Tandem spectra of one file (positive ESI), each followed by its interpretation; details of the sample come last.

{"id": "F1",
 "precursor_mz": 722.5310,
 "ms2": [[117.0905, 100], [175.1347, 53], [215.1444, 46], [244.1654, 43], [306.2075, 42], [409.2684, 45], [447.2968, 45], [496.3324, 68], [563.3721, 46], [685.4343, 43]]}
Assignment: By mass alone: 117.0905 C6H13O2+. Elutes at 10.8 min.

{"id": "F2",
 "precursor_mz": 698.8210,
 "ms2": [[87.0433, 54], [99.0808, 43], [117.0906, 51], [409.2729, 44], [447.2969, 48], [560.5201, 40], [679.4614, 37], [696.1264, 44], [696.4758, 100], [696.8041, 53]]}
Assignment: By mass alone: 117.0906 C6H13O2+, 99.0808 C6H11O+. Elutes at 10.5 min.

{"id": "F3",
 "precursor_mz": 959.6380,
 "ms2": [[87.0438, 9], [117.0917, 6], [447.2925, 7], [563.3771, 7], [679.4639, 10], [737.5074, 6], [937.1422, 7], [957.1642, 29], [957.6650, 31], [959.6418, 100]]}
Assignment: By mass alone: 87.0438 C4H7O2+. Elutes at 9.8 min.

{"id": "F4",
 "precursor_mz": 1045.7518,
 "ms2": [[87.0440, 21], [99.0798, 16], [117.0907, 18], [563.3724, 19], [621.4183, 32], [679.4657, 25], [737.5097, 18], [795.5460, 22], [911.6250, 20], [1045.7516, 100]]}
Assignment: By mass alone: 117.0907 C6H13O2+, 87.0440 C4H7O2+. Elutes at 10.5 min.

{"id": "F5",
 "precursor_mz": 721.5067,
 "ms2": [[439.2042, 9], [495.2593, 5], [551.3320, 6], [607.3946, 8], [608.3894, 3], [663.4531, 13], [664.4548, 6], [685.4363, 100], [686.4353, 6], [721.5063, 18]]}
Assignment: Tentative composition C44H70N2O4P+. This ion alone may not settle the call. Much of the strong signal is not assigned to this ion. Elutes at 10.3 min.

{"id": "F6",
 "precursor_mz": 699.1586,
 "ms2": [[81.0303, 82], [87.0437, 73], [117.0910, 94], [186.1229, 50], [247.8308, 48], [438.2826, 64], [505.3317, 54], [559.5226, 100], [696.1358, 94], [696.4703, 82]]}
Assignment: By mass alone: 117.0910 C6H13O2+, 87.0437 C4H7O2+. Elutes at 10.5 min.

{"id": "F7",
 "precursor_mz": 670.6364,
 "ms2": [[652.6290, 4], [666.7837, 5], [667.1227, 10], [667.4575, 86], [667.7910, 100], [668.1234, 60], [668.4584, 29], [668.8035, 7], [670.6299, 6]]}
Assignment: Tentative composition C41H84NO5+. Much of the strong signal is not assigned to this ion. Elutes at 9.9 min.

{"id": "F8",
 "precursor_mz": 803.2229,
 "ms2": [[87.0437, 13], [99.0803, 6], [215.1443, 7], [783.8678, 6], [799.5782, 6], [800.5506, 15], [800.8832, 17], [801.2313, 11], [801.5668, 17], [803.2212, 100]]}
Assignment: By mass alone: 99.0803 C6H11O+, 87.0437 C4H7O2+. Elutes at 10.2 min.

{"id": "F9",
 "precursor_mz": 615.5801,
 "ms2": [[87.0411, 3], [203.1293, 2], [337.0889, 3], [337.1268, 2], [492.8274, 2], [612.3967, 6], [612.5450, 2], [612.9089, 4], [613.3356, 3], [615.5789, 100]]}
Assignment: Tentative composition C38H76N2NaO2+. This ion alone may not settle the call. Elutes at 10.8 min.

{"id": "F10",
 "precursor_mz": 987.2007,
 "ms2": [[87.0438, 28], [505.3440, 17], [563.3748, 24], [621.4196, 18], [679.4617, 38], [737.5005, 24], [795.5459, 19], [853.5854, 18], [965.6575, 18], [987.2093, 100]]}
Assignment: By mass alone: 87.0438 C4H7O2+. Elutes at 10.1 min.

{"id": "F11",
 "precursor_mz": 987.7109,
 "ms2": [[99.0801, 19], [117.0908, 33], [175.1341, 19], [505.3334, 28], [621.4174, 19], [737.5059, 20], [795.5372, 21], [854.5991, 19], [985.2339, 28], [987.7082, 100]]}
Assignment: By mass alone: 117.0908 C6H13O2+, 99.0801 C6H11O+. Elutes at 9.9 min.

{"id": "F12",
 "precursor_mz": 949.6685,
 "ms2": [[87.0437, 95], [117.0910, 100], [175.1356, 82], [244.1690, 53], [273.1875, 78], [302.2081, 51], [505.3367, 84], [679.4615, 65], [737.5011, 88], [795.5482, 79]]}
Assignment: By mass alone: 117.0910 C6H13O2+, 87.0437 C4H7O2+. Elutes at 9.8 min.

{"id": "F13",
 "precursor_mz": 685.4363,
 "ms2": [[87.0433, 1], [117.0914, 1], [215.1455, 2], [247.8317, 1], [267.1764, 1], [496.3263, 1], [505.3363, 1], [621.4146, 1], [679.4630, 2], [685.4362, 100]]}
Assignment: Tentative composition C42H63NaO4P+. This ion alone may not settle the call. Elutes at 10.3 min.

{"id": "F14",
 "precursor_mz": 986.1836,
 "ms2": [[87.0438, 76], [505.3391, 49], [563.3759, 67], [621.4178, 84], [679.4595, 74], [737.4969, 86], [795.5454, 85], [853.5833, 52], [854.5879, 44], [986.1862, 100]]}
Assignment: By mass alone: 87.0438 C4H7O2+. Elutes at 10.0 min.

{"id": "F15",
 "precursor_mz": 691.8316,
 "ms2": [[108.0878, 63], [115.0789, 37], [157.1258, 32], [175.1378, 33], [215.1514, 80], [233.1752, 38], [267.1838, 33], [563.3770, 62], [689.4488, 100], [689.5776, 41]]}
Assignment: Unknown. Elutes at 10.6 min.

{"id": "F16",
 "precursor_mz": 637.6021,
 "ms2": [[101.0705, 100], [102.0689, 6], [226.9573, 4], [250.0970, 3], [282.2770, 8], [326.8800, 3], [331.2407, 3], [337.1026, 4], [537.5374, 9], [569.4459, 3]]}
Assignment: Reads as inorganic or metal-containing ion. This scan alone may not settle the call. Confidence 0.75. Elutes at 10.5 min.

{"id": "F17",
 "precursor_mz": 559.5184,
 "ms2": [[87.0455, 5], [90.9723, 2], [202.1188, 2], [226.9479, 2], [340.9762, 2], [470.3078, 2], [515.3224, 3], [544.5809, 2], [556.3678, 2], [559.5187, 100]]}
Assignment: Composition C34H68N2NaO2+; not identified further. This ion alone may not settle the call. Elutes at 10.4 min.

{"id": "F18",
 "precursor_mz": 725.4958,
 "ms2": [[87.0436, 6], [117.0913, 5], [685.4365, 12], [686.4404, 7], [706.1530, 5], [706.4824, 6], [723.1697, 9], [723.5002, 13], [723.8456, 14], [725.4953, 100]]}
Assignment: By mass alone: 117.0913 C6H13O2+, 87.0436 C4H7O2+. Elutes at 10.7 min.

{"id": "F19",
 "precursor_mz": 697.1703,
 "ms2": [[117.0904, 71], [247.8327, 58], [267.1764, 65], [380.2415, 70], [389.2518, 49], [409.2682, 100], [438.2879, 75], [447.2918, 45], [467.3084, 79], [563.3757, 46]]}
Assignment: No annotation. Elutes at 10.6 min.

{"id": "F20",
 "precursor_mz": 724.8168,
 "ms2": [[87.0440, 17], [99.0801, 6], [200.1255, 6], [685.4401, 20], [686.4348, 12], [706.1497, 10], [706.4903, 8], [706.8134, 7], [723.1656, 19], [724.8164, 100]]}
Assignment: By mass alone: 99.0801 C6H11O+, 87.0440 C4H7O2+. Elutes at 10.7 min.

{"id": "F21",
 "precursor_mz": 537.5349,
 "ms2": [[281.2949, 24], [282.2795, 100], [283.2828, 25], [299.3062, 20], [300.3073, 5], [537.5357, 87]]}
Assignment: [M+H]+ of C34H68N2O2; a weak lead is N-[2-(hexadecanoylamino)ethyl]hexadecanamide, CCCCCCCCCCCCCCCC(=O)NCCNC(=O)CCCCCCCCCCCCCCC or something close to it. Likely class: Fatty Acyls. Confidence 0.68. Elutes at 10.5 min.
Structure candidates for C34H68N2O2 [M+H]+, most likely first: N-[2-(hexadecanoylamino)ethyl]hexadecanamide, CCCCCCCCCCCCCCCC(=O)NCCNC(=O)CCCCCCCCCCCCCCC (0.68); something else (0.32)

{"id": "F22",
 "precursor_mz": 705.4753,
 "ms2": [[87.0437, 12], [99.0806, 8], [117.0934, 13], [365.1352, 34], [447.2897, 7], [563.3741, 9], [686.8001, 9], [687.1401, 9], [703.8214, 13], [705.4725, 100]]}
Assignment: By mass alone: 99.0806 C6H11O+, 87.0437 C4H7O2+. Elutes at 10.4 min.

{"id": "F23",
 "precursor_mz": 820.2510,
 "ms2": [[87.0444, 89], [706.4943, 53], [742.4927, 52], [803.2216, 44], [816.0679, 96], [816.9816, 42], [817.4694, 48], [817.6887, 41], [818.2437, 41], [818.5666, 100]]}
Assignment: Tentative composition C34H46NO22+. Elutes at 10.7 min.

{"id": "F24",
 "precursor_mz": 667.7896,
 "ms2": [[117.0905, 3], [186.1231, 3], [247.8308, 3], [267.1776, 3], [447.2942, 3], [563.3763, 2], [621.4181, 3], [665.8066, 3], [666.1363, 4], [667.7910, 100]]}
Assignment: Reads as inorganic or metal-containing ion. This scan alone may not settle the call. Confidence 0.78. Elutes at 10.0 min.

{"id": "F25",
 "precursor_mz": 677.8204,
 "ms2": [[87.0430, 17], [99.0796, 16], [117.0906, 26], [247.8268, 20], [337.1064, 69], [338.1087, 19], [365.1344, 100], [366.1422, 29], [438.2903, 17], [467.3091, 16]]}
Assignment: By mass alone: 117.0906 C6H13O2+. Elutes at 10.2 min.

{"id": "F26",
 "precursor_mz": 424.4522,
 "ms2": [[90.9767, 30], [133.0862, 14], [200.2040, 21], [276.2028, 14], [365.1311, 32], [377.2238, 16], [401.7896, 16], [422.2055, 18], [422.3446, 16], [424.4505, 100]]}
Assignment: Tentative composition C28H58NO+. This scan alone may not settle the call. Much of the strong signal is not assigned to this ion. Elutes at 9.9 min.

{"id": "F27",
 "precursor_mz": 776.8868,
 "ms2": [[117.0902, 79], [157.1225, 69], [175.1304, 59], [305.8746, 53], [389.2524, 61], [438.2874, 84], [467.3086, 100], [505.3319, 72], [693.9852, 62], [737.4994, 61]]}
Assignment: By mass alone: 157.1225 C9H17O2+. Elutes at 9.8 min.

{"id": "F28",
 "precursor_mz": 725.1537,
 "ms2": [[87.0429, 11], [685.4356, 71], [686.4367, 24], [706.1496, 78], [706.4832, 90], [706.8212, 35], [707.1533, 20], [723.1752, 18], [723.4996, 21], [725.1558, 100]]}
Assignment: Unknown. Elutes at 10.6 min.

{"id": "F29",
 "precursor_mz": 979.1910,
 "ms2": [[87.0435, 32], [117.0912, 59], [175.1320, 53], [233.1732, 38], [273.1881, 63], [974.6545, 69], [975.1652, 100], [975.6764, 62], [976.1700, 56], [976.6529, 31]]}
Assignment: By mass alone: 117.0912 C6H13O2+, 87.0435 C4H7O2+. Elutes at 9.9 min.

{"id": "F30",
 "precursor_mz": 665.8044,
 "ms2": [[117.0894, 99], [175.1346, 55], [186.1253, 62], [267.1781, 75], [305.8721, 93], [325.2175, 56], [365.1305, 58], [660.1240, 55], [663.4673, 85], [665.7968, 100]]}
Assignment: Reads as inorganic or metal-containing ion. This scan alone may not settle the call. Confidence 0.62. Elutes at 9.9 min.

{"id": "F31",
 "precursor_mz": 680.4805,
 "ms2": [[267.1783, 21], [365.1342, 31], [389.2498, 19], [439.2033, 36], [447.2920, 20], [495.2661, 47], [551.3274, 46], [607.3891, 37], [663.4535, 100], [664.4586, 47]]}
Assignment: [M+NH4]+ of C42H63O4P, probably Tris(2,4-di-tert-butylphenyl)phosphate, CC(C)(C)c1ccc(OP(=O)(Oc2ccc(C(C)(C)C)cc2C(C)(C)C)Oc2ccc(C(C)(C)C)cc2C(C)(C)C)c(C(C)(C)C)c1. Elutes at 10.3 min.

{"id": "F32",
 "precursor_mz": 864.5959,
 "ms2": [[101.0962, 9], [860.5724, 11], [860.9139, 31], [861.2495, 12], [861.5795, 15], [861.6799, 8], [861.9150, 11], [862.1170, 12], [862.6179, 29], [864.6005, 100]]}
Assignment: By mass alone: 101.0962 C6H13O+. Elutes at 9.8 min.

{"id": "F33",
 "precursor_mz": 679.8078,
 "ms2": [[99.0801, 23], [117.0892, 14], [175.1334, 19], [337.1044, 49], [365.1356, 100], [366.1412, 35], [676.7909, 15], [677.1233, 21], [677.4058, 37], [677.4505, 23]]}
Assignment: By mass alone: 99.0801 C6H11O+. Elutes at 10.2 min.

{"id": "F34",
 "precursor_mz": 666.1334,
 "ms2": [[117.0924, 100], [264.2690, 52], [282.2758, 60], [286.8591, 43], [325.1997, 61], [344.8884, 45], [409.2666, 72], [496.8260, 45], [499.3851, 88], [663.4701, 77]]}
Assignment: Tentative composition C21H30N7O14P2+. This scan alone may not settle the call. Elutes at 9.9 min.

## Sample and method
Organism: Homo sapiens
Mass spectrometer: maXis
Material: feces
Project: Danone fermentation study
MassIVE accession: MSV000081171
